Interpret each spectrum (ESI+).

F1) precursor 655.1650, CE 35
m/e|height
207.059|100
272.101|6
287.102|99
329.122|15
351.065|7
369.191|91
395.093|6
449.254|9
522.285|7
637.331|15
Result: Best ion formula, uncertain: C32H31O15+. This scan alone may not settle the call. Much of the strong signal is not assigned to this ion. It comes off at 54.4 min.

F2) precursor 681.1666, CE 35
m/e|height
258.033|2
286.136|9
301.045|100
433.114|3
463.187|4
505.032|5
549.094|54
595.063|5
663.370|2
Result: The ion is C30H33O18+. This scan alone may not settle the call. Much of the strong signal is not assigned to this ion. It comes off at 54.6 min.

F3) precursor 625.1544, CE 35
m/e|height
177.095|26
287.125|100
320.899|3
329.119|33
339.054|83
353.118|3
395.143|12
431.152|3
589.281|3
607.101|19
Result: Best ion formula, uncertain: C31H29O14+. This scan alone may not settle the call. Much of the strong signal is not assigned to this ion. It comes off at 54.7 min.

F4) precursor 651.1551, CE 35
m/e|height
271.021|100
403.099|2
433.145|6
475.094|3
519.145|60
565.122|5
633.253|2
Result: The ion is C29H31O17+. This scan alone may not settle the call. Much of the strong signal is not assigned to this ion. It comes off at 54.7 min.

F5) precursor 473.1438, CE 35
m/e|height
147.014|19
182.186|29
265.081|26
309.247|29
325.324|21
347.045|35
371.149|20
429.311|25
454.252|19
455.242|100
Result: Best ion formula, uncertain: C24H25O10+. This ion alone may not settle the call. Much of the strong signal is not assigned to this ion. It comes off at 55.1 min.

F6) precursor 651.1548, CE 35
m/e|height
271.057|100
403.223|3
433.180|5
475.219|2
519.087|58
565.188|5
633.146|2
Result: The ion is C29H31O17+. This scan alone may not settle the call. Much of the strong signal is not assigned to this ion. It comes off at 55.1 min.

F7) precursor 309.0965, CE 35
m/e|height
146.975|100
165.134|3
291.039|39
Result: The ion is C15H17O7+. This scan alone may not settle the call. Much of the strong signal is not assigned to this ion. It comes off at 55.2 min.

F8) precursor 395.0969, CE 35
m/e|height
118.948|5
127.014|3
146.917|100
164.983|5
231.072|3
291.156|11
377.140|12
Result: The ion is C18H19O10+. This scan alone may not settle the call. Much of the strong signal is not assigned to this ion. It comes off at 55.6 min.

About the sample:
Listed for the study as a whole: Petroselinum crispum, blank sample
Acquired on: LTQ-FT (Thermo Fisher Scientific)
This injection: treatment: greenhouse grown; organism: Petroselinum crispum; cultivar: Paramount; tissue: shoot
Study: LC-MS analysis of parsley
Repository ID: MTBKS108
